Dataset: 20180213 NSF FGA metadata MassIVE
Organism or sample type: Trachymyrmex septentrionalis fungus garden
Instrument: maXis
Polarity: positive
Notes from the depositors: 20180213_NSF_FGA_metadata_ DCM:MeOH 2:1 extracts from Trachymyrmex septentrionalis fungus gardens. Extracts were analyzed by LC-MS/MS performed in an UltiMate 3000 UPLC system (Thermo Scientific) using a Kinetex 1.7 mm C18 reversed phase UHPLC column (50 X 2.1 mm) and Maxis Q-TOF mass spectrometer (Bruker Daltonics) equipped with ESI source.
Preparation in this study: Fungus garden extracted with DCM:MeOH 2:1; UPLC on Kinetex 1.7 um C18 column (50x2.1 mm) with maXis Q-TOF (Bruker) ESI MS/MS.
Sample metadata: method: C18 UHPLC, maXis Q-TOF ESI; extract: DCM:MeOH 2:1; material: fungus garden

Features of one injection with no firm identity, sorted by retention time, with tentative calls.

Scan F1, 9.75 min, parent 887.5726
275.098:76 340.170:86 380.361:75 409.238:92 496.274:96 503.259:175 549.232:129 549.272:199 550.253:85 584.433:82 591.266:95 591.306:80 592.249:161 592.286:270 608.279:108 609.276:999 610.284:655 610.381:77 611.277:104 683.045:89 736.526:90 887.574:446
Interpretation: Tentative composition C55H75N4O6+. This scan alone may not settle the call.

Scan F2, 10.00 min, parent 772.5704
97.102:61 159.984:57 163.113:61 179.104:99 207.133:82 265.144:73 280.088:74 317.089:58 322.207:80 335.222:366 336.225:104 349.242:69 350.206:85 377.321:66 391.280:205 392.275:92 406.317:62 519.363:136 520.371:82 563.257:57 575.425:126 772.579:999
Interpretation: Low-mass fragments fit 97.102 C7H13+.

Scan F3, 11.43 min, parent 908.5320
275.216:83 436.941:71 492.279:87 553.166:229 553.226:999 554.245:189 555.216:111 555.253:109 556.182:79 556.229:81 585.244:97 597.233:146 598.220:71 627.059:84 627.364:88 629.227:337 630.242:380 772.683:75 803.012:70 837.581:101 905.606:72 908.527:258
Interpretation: Tentative composition C55H72N4NaO6+. The selected precursor is its M+1 isotope peak. (p = 0.64)
